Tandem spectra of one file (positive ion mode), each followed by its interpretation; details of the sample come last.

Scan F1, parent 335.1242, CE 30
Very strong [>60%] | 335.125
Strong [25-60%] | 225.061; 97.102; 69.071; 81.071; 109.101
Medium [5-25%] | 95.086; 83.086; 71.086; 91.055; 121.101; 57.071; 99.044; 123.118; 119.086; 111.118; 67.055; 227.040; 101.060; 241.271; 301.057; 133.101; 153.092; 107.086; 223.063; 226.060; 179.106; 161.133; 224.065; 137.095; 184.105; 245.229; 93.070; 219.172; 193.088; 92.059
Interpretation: Ion formula C19H20NaO4+; adduct and structure open. Another ion of the same compound would help confirm this. It comes off at 15.6 min.

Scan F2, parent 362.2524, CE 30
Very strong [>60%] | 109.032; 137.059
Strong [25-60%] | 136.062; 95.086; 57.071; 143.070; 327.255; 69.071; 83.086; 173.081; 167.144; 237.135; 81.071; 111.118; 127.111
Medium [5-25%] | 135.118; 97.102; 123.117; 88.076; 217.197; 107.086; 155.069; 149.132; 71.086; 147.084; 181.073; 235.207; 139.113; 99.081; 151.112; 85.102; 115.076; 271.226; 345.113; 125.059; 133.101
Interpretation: Best ion formula, uncertain: C18H36NO6+. This spectrum alone may not be enough to confirm it. It comes off at 15.6 min.

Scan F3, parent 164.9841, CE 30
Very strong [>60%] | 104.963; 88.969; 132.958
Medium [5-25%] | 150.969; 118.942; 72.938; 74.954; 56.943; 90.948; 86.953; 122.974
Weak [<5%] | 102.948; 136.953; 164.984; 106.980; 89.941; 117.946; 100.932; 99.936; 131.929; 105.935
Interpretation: Reads as inorganic or metal-containing ion. It comes off at 15.6 min.

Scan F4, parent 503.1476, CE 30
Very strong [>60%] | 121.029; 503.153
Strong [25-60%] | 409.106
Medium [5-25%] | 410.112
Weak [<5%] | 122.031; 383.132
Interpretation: Tentative formulas, best first: C24H27N2O8S+ (score 0.08, explains 92%). It comes off at 15.7 min.

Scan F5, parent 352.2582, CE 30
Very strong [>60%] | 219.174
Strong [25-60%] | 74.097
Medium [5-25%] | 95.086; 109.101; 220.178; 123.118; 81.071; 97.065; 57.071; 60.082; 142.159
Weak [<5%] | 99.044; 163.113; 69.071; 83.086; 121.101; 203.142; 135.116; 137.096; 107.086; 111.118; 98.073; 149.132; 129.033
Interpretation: Tentative formulas, best first: C19H34N3O3+ (score 0.74, explains 84%). If right, neutral C19H33N3O3, [M+H]+. Fragments with one fitting formula: 142.159 C9H20N+, 109.101 C8H13+, 97.065 C6H9O+, 95.086 C7H11+, 81.071 C6H9+, 74.097 C4H12N+. It comes off at 15.7 min.

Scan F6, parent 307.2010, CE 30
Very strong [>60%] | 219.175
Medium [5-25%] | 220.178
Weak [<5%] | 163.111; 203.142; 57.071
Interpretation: Ion C17H27N2O3+, likely [M+H]+ of C17H26N2O3; structure open. Another ion of the same compound would help confirm this. It comes off at 15.7 min.

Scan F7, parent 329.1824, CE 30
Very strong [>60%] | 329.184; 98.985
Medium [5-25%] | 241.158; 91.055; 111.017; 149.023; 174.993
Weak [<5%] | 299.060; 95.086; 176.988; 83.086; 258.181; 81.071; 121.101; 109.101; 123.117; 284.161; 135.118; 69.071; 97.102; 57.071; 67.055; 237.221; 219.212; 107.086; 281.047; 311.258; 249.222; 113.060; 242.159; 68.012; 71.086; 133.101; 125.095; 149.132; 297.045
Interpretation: Fragments: 241.158 C15H22NaO+, 111.017 C2H4N2NaO2+, 91.055 C7H7+. Ion C17H26N2NaO3+, likely [M+Na]+ of C17H26N2O3; structure open. It comes off at 15.7 min.

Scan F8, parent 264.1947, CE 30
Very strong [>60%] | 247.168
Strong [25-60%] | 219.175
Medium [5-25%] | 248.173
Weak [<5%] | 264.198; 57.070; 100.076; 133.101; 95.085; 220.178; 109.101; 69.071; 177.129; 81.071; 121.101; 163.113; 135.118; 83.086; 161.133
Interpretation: Best ion formula, uncertain: C16H26NO2+. It comes off at 15.7 min.

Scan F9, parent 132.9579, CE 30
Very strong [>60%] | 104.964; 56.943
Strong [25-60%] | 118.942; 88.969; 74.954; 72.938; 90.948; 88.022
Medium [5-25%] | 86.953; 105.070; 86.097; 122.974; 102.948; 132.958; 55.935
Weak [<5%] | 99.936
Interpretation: Reads as inorganic or metal-containing ion. It comes off at 15.7 min.

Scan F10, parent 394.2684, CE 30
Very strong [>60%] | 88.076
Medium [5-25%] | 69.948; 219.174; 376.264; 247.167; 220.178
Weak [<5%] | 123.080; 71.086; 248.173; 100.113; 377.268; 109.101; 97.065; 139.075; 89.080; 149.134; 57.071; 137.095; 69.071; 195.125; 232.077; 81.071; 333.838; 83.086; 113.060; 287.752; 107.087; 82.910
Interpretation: Best ion formula, uncertain: C21H36N3O4+. It comes off at 15.7 min.

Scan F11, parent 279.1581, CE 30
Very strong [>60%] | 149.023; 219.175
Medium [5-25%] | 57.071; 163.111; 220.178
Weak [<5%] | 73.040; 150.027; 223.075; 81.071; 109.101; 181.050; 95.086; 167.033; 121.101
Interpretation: [M+H]+ of C16H22O4; a weak lead is Diisobutyl phthalate, CC(C)COC(=O)c1ccccc1C(=O)OCC(C)C or something close to it. It comes off at 15.7 min.
Ranked candidates for C16H22O4 [M+H]+: Dibutyl phthalate, CCCCOC(=O)c1ccccc1C(=O)OCCCC (0.30) | Diisobutyl phthalate, CC(C)COC(=O)c1ccccc1C(=O)OCC(C)C (0.09) | Di-tert-butyl phthalate, CC(C)(C)OC(=O)c1ccccc1C(=O)OC(C)(C)C (0.06) | not listed (0.55)

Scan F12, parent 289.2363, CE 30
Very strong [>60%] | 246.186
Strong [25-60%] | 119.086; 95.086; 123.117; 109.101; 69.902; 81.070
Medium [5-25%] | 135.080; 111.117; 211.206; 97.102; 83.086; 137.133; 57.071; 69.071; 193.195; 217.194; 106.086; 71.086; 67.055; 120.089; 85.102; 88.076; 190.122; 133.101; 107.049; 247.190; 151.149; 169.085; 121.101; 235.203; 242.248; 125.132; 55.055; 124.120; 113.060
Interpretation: Ion C16H33O4+, likely [M+H]+ of C16H32O4; structure open. It comes off at 15.7 min.

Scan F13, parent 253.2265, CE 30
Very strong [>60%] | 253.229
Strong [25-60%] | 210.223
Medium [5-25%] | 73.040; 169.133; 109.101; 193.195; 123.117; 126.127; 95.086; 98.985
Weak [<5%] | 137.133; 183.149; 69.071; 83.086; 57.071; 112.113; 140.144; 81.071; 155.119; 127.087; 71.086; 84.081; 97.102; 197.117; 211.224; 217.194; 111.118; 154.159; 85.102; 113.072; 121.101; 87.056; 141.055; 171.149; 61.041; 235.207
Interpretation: Best ion formula, uncertain: C15H29N2O+. Another ion of the same compound would help confirm this. It comes off at 15.7 min.

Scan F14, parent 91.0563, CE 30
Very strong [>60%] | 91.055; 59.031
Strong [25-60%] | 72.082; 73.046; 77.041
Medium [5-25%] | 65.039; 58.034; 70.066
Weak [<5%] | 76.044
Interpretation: Precursor loses H2O to 73.046, CH4O to 59.031. It comes off at 15.7 min.

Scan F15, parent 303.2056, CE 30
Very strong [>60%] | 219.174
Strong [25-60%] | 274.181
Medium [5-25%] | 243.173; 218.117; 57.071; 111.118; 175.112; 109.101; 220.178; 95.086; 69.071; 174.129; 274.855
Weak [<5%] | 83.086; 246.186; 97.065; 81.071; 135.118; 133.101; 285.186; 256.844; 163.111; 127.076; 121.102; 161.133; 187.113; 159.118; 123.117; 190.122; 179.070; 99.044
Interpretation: Tentative formulas, best first: C18H27N2O2+ (score 0.31, explains 65%). Fragments with one fitting formula: 111.118 C8H15+, 109.101 C8H13+, 95.086 C7H11+, 69.071 C5H9+. It comes off at 15.7 min.

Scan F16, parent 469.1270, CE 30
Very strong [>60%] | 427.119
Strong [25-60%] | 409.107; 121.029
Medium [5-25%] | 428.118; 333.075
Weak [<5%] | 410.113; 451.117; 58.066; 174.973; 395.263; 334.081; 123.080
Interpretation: Main product ions: 427.119 C26H19O6+, 121.029 C7H5O2+. Ion C28H21O7+, likely [M+H]+ of C28H20O7; structure open. It comes off at 15.8 min.

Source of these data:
Source: Homo sapiens
MS platform: Agilent 6545 QTOF
Genotype: control (empty vector)
Material: breast cancer cells
Extract: 80% methanol
Strain: MDA-MB-231
Run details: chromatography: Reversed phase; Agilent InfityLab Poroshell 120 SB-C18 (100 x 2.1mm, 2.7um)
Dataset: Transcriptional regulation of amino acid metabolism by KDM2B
